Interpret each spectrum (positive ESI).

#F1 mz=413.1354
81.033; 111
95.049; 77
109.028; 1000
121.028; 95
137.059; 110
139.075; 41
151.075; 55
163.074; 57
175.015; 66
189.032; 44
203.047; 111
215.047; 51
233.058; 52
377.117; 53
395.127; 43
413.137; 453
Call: By mass alone: 109.028 C6H5O2+, 95.049 C6H7O+, 81.033 C5H5O+. RT = 413 s

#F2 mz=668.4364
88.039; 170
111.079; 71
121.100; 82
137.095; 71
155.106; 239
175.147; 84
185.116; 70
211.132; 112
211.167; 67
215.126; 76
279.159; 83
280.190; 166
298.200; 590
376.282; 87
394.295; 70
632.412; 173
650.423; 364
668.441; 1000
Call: Neutral losses: H2O to 650.423. By mass alone: 155.106 C9H15O2+, 137.095 C9H13O+, 121.100 C9H13+, 88.039 C3H6NO2+. RT = 419 s

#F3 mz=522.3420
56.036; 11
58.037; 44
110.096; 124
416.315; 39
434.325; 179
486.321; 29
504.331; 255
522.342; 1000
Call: Tentative composition C29H48NO7+. Estimated probability 0.70. RT = 368 s.
Annotated peaks: 110.096 = C7H12N+; 416.315 = C26H42NO3+; 434.325 = C26H44NO4+ (loss of C3H4O3); 504.331 = C29H46NO6+ (loss of H2O); 522.342 = C29H48NO7+ precursor

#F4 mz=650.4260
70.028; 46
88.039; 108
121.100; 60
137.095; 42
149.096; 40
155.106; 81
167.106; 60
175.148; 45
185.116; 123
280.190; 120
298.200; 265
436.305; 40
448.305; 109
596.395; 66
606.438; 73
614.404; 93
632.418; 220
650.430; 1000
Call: Neutral losses: 2 H2O to 614.404. By mass alone: 155.106 C9H15O2+, 149.096 C10H13O+, 137.095 C9H13O+, 121.100 C9H13+, 88.039 C3H6NO2+, 70.028 C3H4NO+. RT = 467 s

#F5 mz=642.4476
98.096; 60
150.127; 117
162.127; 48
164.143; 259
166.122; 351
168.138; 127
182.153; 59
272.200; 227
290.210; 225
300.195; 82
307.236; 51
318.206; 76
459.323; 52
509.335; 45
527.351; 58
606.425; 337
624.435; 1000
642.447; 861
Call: Tentative composition C37H60N3O6+. Estimated probability 0.80. RT = 462 s.
Annotated peaks: 98.096 = C6H12N+; 150.127 = C10H16N+; 162.127 = C11H16N+; 164.143 = C11H18N+; 166.122 = C10H16NO+; 168.138 = C10H18NO+; 182.153 = C11H20NO+; 272.200 = C18H26NO+; 290.210 = C18H28NO2+; 300.195 = C19H26NO2+; 307.236 = C18H31N2O2+; 509.335 = C31H45N2O4+; 527.351 = C36H47O3+; 606.425 = C37H56N3O4+ (loss of 2 H2O); 624.435 = C37H58N3O5+ (loss of H2O); 642.447 = C37H60N3O6+ precursor

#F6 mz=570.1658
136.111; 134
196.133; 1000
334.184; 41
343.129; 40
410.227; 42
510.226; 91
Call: Tentative composition C21H32NO17+. Likely class: Carboxylic acids and derivatives. This scan alone may not settle the call. Estimated probability 0.90. RT = 370 s.
Annotated peaks: 196.133 = C11H18NO2+; 334.184 = C15H28NO7+

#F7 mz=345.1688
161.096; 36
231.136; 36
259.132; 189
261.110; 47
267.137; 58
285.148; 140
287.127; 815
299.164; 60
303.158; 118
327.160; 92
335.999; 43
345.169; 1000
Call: Ion C20H25O5+, likely [M+H]+ of C20H24O5; structure open. Estimated probability 0.79. RT = 373 s.
Annotated peaks: 259.132 = C16H19O3+ (loss of C4H6O2); 261.110 = C15H17O4+ (loss of C5H8O); 267.137 = C18H19O2+ (loss of C2H6O3); 285.148 = C18H21O3+ (loss of C2H4O2); 287.127 = C17H19O4+ (loss of C3H6O); 299.164 = C19H23O3+ (loss of CH2O2); 303.158 = C18H23O4+ (loss of C2H2O); 345.169 = C20H25O5+ precursor

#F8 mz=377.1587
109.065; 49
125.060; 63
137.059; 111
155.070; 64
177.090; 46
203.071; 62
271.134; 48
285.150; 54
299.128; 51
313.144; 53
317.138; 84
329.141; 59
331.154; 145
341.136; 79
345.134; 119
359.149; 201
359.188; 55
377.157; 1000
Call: Ion formula C20H25O7+; adduct and structure open. RT = 391 s

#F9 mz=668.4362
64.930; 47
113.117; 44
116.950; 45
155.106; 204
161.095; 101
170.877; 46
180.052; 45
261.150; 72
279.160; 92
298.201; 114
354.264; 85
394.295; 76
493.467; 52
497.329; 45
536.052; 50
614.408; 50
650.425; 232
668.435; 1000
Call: Tentative composition C36H62NO10+. This scan alone may not settle the call. Estimated probability 0.81. RT = 449 s.
Annotated peaks: 155.106 = C9H15O2+; 161.095 = C11H13O+; 261.150 = C19H19N+•; 279.160 = C19H21NO+•; 298.201 = C16H28NO4+; 497.329 = C24H49O10+; 650.425 = C36H60NO9+ (loss of H2O); 668.435 = C36H62NO10+ precursor

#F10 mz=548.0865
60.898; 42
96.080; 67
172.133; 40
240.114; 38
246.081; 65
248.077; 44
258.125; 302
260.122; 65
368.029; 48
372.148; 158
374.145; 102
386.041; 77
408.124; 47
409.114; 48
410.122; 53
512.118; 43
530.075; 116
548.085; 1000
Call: Neutral losses: H2O to 530.075. By mass alone: 172.133 C9H18NO2+, 96.080 C6H10N+. Ranked ion formulas (unconfirmed): C19H29NNaO10P2S+, score 0.11. RT = 461 s

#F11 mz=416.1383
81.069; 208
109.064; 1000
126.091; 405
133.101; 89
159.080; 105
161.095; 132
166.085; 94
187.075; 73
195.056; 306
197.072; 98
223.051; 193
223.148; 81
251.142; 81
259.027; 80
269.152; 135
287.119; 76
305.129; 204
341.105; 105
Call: Tentative composition C20H28Cl2NO4+. Estimated probability 0.62. RT = 475 s.
Annotated peaks: 81.069 = C6H9+; 109.064 = C7H9O+; 126.091 = C7H12NO+; 133.101 = C10H13+; 159.080 = C11H11O+; 161.095 = C11H13O+; 166.085 = C9H12NO2+; 187.075 = C12H11O2+; 195.056 = C11H12ClO+; 197.072 = C11H14ClO+; 223.051 = C12H12ClO2+; 223.148 = C17H19+; 251.142 = C18H19O+; 269.152 = C18H21O2+; 287.119 = C18H20ClO+; 305.129 = C18H22ClO2+; 341.105 = C18H23Cl2O2+ (loss of C2H5NO2)

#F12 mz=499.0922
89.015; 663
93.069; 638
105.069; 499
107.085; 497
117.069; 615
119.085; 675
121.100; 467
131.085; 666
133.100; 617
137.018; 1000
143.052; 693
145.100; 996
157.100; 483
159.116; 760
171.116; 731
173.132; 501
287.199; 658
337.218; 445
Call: By mass alone: 173.132 C13H17+, 171.116 C13H15+, 159.116 C12H15+, 157.100 C12H13+, 145.100 C11H13+, 133.100 C10H13+, 131.085 C10H11+, 121.100 C9H13+, 119.085 C9H11+, 117.069 C9H9+, 107.085 C8H11+, 105.069 C8H9+, 93.069 C7H9+. RT = 472 s

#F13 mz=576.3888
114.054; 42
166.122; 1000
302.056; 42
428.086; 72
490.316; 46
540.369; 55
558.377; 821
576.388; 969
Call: Tentative composition C33H54NO7+. Estimated probability 0.76. RT = 367 s.
Annotated peaks: 114.054 = C5H8NO2+; 166.122 = C10H16NO+; 558.377 = C33H52NO6+ (loss of H2O); 576.388 = C33H54NO7+ precursor

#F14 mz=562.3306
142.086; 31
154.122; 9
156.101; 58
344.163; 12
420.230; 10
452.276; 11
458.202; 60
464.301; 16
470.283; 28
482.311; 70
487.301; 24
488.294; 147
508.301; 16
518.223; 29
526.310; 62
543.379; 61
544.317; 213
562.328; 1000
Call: Neutral losses: H2O to 544.317. By mass alone: 156.101 C8H14NO2+, 142.086 C7H12NO2+. Ranked ion formulas (unconfirmed): C30H48N3O5S+, score 0.08. RT = 412 s

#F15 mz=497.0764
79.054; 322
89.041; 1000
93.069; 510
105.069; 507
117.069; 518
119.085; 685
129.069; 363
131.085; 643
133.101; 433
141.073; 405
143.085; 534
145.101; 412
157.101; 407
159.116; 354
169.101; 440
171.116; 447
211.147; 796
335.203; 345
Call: By mass alone: 171.116 C13H15+, 169.101 C13H13+, 159.116 C12H15+, 157.101 C12H13+, 145.101 C11H13+, 143.085 C11H11+, 133.101 C10H13+, 131.085 C10H11+, 129.069 C10H9+, 119.085 C9H11+, 117.069 C9H9+, 105.069 C8H9+, 93.069 C7H9+, 79.054 C6H7+. RT = 435 s

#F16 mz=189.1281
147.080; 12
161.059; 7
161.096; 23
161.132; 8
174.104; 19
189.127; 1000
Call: Ion C13H17O+, likely [M+H]+ of C13H16O; structure open. Estimated probability 0.85. RT = 427 s.
Annotated peaks: 147.080 = C10H11O+ (loss of C3H6); 161.096 = C11H13O+ (loss of C2H4); 161.132 = C12H17+ (loss of CO); 174.104 = C12H14O+•; 189.127 = C13H17O+ precursor

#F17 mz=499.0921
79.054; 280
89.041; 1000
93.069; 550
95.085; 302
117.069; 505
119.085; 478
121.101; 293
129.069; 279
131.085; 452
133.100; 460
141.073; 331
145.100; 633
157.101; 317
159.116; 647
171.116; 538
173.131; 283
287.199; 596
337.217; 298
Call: By mass alone: 173.131 C13H17+, 171.116 C13H15+, 159.116 C12H15+, 157.101 C12H13+, 145.100 C11H13+, 133.100 C10H13+, 131.085 C10H11+, 121.101 C9H13+, 119.085 C9H11+, 117.069 C9H9+, 95.085 C7H11+, 93.069 C7H9+, 79.054 C6H7+. RT = 455 s

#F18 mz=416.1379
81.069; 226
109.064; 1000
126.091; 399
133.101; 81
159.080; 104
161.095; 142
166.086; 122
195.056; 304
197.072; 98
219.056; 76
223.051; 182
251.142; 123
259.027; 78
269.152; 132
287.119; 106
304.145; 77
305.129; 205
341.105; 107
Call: Tentative composition C20H28Cl2NO4+. Estimated probability 0.62. RT = 474 s.
Annotated peaks: 81.069 = C6H9+; 109.064 = C7H9O+; 126.091 = C7H12NO+; 133.101 = C10H13+; 159.080 = C11H11O+; 161.095 = C11H13O+; 166.086 = C9H12NO2+; 195.056 = C11H12ClO+; 197.072 = C11H14ClO+; 219.056 = C13H12ClO+; 223.051 = C12H12ClO2+; 251.142 = C18H19O+; 259.027 = C12H13Cl2O2+; 269.152 = C18H21O2+; 287.119 = C18H20ClO+; 304.145 = C18H23ClNO+; 305.129 = C18H22ClO2+; 341.105 = C18H23Cl2O2+ (loss of C2H5NO2)

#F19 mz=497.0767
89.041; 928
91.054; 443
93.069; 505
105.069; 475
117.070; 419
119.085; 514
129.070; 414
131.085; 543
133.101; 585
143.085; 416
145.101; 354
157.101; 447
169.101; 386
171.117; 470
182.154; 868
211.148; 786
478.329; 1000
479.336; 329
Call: By mass alone: 157.101 C12H13+, 145.101 C11H13+, 143.085 C11H11+, 133.101 C10H13+, 131.085 C10H11+, 129.070 C10H9+, 119.085 C9H11+, 117.070 C9H9+, 105.069 C8H9+, 93.069 C7H9+, 91.054 C7H7+. RT = 457 s

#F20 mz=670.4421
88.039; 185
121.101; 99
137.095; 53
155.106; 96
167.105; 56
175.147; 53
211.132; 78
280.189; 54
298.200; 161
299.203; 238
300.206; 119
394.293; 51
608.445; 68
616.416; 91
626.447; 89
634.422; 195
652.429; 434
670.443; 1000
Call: Tentative composition C36H62NO10+. The selected precursor is its M+2 isotope peak. RT = 436 s

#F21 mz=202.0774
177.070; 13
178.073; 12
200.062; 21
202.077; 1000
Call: Likely calcium adduct ion: CaC10H14N2+. Estimated probability 0.77. RT = 385 s

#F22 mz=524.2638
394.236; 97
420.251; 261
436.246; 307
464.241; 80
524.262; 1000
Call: Tentative composition C30H38NO7+. Estimated probability 0.69. RT = 415 s.
Annotated peaks: 394.236 = C25H32NO3+; 420.251 = C27H34NO3+; 436.246 = C27H34NO4+ (loss of C3H4O3); 464.241 = C28H34NO5+ (loss of C2H4O2); 524.262 = C30H38NO7+ precursor

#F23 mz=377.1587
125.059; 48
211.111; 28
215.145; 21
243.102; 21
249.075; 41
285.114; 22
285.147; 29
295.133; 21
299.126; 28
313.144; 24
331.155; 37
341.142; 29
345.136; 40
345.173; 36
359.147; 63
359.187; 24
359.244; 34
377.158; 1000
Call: Ion formula C20H25O7+; adduct and structure open. RT = 392 s

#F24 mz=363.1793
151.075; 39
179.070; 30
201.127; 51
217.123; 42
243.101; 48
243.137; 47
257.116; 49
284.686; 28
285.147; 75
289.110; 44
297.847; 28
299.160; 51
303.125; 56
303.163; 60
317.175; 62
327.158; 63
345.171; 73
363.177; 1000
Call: Ion C20H27O6+, likely [M+H]+ of C20H26O6; structure open. RT = 400 s

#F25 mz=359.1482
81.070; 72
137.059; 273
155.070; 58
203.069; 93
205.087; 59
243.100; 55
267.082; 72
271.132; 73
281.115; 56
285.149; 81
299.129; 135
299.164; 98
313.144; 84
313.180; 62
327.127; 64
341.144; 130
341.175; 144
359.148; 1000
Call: Ion formula C20H23O6+; adduct and structure open. RT = 394 s

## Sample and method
Source given for the study: environmental samples
Instrument: LTQ Orbitrap Elite
Study design: Marine dissolved organic matter was collected from a pier over a diel cycle in 2022 and profiled by non-targeted LC-MS/MS in positive mode.
Preparation in this study: Seawater dissolved organic matter extracted by PPL solid-phase extraction; DDA LC-MS/MS in positive mode on an LTQ Orbitrap Elite.
Setting: coastal pier, diel sampling
Extract: PPL solid-phase extraction
Material: seawater dissolved organic matter
Method: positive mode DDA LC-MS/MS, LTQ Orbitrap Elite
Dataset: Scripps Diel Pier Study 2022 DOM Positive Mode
